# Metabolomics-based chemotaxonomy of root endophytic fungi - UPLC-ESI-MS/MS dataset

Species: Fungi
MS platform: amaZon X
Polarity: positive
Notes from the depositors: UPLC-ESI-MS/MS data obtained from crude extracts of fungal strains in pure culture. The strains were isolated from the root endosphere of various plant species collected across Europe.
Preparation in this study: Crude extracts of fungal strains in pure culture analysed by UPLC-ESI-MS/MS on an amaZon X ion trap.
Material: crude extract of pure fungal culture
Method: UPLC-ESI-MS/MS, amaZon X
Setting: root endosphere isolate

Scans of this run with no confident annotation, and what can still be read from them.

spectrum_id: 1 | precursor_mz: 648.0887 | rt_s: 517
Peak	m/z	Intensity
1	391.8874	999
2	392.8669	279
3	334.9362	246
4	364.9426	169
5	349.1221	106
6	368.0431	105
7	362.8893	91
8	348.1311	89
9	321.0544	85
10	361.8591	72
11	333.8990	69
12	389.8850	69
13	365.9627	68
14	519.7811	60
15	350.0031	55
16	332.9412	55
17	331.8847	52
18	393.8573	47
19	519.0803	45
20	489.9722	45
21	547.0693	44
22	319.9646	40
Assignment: Reads as inorganic or metal-containing ion.

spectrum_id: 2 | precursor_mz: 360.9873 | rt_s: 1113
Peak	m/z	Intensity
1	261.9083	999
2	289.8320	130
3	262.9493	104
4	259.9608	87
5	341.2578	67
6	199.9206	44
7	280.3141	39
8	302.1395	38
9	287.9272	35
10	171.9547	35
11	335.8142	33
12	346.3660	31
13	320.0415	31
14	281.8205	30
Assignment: Reads as inorganic or metal-containing ion.
